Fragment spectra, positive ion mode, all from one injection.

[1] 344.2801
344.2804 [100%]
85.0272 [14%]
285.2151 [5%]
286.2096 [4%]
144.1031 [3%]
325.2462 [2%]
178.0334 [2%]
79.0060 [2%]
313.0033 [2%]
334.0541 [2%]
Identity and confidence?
Best ion formula, uncertain: C19H38NO4+. Observed at 298 s.

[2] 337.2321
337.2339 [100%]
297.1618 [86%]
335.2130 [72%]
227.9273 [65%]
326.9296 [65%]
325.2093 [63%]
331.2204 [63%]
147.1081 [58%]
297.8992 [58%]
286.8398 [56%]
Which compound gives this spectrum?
Best ion formula, uncertain: C18H34NaO4+. This ion alone may not settle the call. Observed at 306 s.

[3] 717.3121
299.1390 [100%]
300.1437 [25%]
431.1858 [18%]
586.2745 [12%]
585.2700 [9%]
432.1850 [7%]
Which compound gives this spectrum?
Best ion formula, uncertain: C38H45N4O10+. A better scan would help confirm this. Observed at 307 s.
Annotated peaks: 299.1390 = C17H19N2O3+
Ranked candidates for C38H44N4O10 [M+H]+: C=CC1=C(C)C(=Cc2[nH]c(Cc3[nH]c(C=C4NC(=O)C(C)=C4C=C)c(C)c3CCC(=O)O)c(CCC(=O)OC3OCC(O)C(O)C3O)c2C)NC1=O (25%); something else (75%)

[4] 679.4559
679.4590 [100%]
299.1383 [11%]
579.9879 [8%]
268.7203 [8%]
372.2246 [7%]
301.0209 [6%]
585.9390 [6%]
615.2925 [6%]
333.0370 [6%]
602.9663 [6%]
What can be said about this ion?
Best ion formula, uncertain: C33H68NaO12+. This ion alone may not settle the call. Observed at 307 s.

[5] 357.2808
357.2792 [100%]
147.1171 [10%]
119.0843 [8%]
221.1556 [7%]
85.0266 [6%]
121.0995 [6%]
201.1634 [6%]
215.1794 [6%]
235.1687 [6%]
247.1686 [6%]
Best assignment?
Best ion formula, uncertain: C24H37O2+. Observed at 310 s.
Annotated peaks: 119.0843 = C9H11+; 121.0995 = C9H13+; 147.1171 = C11H15+; 201.1634 = C15H21+; 215.1794 = C16H23+; 221.1556 = C14H21O2+; 235.1687 = C15H23O2+; 247.1686 = C16H23O2+; 357.2792 = C24H37O2+ (precursor)

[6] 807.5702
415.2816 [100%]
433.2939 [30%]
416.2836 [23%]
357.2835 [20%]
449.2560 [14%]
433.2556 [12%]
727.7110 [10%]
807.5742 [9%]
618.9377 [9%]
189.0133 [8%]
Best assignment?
Ion formula C48H80NaO8+; adduct and structure open. A better scan would help confirm this. Observed at 313 s.
Annotated peaks: 449.2560 = C25H37O7+; 807.5742 = C48H80NaO8+ (precursor)

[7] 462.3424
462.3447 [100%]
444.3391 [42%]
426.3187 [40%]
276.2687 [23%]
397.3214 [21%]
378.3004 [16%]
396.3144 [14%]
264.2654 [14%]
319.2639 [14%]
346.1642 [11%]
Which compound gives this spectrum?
Best ion formula, uncertain: C24H48NO7+. Observed at 316 s.

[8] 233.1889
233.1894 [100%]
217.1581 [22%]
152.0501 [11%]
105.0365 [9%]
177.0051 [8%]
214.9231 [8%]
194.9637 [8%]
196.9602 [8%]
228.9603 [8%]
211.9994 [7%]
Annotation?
Best ion formula, uncertain: C16H25O+. A better scan would help confirm this. Observed at 319 s.

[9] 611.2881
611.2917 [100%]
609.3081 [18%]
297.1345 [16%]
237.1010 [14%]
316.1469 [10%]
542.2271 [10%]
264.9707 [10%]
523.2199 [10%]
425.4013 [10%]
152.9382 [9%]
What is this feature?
Best ion formula, uncertain: C35H39N4O6+. A better scan would help confirm this. Observed at 321 s.

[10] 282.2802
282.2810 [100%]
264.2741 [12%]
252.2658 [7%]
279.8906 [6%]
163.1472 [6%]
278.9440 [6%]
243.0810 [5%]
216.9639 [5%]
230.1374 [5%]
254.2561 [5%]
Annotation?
Best ion formula, uncertain: C18H36NO+. Observed at 325 s.

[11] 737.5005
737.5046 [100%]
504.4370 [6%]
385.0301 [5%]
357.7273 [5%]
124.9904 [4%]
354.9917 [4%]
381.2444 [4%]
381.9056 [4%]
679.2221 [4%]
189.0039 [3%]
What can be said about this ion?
Best ion formula, uncertain: C36H74NaO13+. This ion alone may not settle the call. Observed at 326 s.

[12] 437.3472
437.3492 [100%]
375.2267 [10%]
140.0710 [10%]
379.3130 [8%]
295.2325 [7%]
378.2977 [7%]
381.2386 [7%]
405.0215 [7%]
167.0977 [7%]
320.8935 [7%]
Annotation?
Best ion formula, uncertain: C24H45N4O3+. A better scan would help confirm this. Observed at 329 s.

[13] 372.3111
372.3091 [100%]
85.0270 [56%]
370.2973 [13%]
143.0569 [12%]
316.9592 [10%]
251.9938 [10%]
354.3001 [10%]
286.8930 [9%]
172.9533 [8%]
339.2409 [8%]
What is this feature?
Best ion formula, uncertain: C21H42NO4+. Observed at 332 s.

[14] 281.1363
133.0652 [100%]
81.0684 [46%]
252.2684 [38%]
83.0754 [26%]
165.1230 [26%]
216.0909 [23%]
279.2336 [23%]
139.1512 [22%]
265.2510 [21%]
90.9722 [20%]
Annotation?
Best ion formula, uncertain: C15H21O5+. A better scan would help confirm this. Much of the strong signal is not assigned to this ion. Observed at 333 s.

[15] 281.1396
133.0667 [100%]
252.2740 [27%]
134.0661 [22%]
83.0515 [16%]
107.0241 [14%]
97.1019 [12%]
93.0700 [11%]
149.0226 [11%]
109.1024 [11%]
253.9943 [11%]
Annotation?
Best ion formula, uncertain: C15H21O5+. Much of the strong signal is not assigned to this ion. Observed at 333 s.

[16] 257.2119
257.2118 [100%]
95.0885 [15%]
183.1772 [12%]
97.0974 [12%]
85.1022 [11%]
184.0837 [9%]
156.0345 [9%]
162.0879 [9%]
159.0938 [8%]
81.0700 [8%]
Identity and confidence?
Ion formula C15H29O3+; adduct and structure open. A better scan would help confirm this. Observed at 334 s.

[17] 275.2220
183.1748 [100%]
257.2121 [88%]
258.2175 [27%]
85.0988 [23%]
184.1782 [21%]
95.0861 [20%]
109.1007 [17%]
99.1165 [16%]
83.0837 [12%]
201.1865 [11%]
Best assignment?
Probably MG 12:0, C15H30O4, as [M+H]+. Observed at 334 s.
Annotated peaks: 95.0861 = C7H11+; 99.1165 = C7H15+; 109.1007 = C8H13+; 183.1748 = C12H23O+ (loss of C3H8O3); 201.1865 = C12H25O2+ (loss of C3H6O2); 257.2121 = C15H29O3+ (loss of H2O)

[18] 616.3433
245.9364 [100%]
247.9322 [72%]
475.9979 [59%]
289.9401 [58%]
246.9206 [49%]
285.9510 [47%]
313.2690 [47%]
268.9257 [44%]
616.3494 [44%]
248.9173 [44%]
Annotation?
Best ion formula, uncertain: C27H55NO12P+. A better scan would help confirm this. Much of the strong signal is not assigned to this ion. Observed at 336 s.

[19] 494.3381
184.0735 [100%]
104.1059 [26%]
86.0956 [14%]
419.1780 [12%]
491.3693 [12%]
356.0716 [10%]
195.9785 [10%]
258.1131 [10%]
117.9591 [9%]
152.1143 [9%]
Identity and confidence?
Fragments with one fitting formula: 104.1059 C5H14NO+, 86.0956 C5H12N+. Commonly read as 104.1059 (choline), though other structures fit. No formula scored well. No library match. Observed at 338 s.

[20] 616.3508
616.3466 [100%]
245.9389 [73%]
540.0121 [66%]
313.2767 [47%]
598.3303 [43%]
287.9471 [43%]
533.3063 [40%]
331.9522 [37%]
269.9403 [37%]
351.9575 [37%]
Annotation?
Best ion formula, uncertain: C27H55NO12P+. A better scan would help confirm this. Much of the strong signal is not assigned to this ion. Observed at 339 s.

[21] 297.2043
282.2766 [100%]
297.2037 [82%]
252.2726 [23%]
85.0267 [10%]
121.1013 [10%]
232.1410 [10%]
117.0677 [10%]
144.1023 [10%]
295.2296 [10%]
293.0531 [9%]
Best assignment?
Best ion formula, uncertain: C15H30NaO4+. This ion alone may not settle the call. Observed at 340 s.

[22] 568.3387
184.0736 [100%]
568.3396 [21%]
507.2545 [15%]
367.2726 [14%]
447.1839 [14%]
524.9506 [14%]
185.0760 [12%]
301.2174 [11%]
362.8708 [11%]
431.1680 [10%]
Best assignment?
Probably LPC 22:6, C30H50NO7P, as [M+H]+. Observed at 342 s.
Annotated peaks: 184.0736 = C5H15NO4P+; 301.2174 = C20H29O2+; 568.3396 = C30H51NO7P+ (precursor)

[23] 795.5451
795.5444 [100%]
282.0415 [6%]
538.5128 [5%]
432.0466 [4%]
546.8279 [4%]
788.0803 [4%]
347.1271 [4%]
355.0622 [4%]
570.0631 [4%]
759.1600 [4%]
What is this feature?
Best ion formula, uncertain: C39H80NaO14+. This ion alone may not settle the call. Observed at 343 s.

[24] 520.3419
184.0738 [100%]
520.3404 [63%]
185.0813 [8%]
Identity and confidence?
A weak lead: LPC 18:2, C26H50NO7P, [M+H]+. Observed at 343 s.
Annotated peaks: 185.0813 = C9H13O4+; 520.3404 = C26H51NO7P+ (precursor)

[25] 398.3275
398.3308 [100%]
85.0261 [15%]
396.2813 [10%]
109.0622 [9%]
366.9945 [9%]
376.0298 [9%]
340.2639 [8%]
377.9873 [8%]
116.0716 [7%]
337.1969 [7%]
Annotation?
Best ion formula, uncertain: C23H44NO4+. Observed at 345 s.

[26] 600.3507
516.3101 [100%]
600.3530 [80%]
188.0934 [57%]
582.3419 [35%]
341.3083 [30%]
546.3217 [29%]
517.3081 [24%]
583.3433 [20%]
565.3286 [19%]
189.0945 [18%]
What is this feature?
Neutral losses: H2O to 582.3419, 3 H2O to 546.3217. No formula scored well. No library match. Observed at 348 s.

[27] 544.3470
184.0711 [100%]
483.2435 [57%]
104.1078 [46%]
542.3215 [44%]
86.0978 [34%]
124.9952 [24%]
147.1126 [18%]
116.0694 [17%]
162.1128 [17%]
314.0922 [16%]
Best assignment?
Ion formula C28H51NO7P+; adduct and structure open. A better scan would help confirm this. Observed at 351 s.

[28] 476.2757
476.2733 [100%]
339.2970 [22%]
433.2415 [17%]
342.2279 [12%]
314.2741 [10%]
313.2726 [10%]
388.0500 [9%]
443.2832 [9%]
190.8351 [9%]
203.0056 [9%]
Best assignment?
Ion formula C21H44NNaO7P+; adduct and structure open. A better scan would help confirm this. Observed at 355 s.

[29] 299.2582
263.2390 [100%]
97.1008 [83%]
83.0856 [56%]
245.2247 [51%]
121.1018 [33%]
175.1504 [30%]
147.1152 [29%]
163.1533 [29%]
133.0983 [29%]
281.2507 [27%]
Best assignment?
Ion formula C18H35O3+; adduct and structure open. Observed at 356 s.
Annotated peaks: 83.0856 = C6H11+; 97.1008 = C7H13+; 121.1018 = C9H13+; 147.1152 = C11H15+; 245.2247 = C18H29+ (loss of 3 H2O); 263.2390 = C18H31O+ (loss of 2 H2O)

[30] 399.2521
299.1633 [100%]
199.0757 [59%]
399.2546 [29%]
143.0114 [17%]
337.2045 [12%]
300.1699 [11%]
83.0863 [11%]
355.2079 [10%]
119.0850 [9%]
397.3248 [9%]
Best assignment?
[M+H]+ of C18H39O7P; probably Tri(butoxyethyl)phosphate, CCCCOCCOP(=O)(OCCOCCCC)OCCOCCCC or a near isomer. Class: Organic phosphoric acids and derivatives. Observed at 357 s.
Annotated peaks: 83.0863 = C6H11+; 119.0850 = C9H11+; 299.1633 = C12H28O6P+; 399.2546 = C18H40O7P+ (precursor)
Ranked candidates for C18H39O7P [M+H]+: Tri(butoxyethyl)phosphate, CCCCOCCOP(=O)(OCCOCCCC)OCCOCCCC (56%); tris[1-(2-methylpropoxy)ethyl] phosphate, CC(C)COC(C)OP(=O)(OC(C)OCC(C)C)OC(C)OCC(C)C (16%); something else (28%)

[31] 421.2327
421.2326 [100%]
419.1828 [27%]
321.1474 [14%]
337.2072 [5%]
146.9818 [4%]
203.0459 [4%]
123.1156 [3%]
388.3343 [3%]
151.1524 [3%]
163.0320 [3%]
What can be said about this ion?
Best ion formula, uncertain: C18H39NaO7P+. Observed at 358 s.

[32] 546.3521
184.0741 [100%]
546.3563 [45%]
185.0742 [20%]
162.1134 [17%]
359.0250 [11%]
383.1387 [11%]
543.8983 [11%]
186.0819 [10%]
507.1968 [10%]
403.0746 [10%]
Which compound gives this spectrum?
A weak lead: LPC 20:3, C28H52NO7P, [M+H]+. A better scan would help confirm this. Observed at 359 s.
Annotated peaks: 162.1134 = C7H16NO3+; 546.3563 = C28H53NO7P+ (precursor)

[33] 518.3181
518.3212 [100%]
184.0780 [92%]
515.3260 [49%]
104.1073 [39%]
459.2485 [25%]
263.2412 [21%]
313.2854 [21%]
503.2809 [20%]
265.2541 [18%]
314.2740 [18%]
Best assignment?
Ion formula C24H50NNaO7P+; adduct and structure open. A better scan would help confirm this. Observed at 359 s.

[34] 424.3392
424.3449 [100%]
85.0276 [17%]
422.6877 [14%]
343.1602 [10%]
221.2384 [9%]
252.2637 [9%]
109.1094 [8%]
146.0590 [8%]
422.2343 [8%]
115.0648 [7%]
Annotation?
Best ion formula, uncertain: C25H46NO4+. A better scan would help confirm this. Observed at 359 s.

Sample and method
Sample origin: Homo sapiens
Instrument: impact
Time: day 0
Extract: ethanol-water (9:1)
Material: feces
Clinical group: healthy
Method: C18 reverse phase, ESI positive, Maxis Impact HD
Study: Malawi Legume Study
Tags: Stool, metabolomics
MassIVE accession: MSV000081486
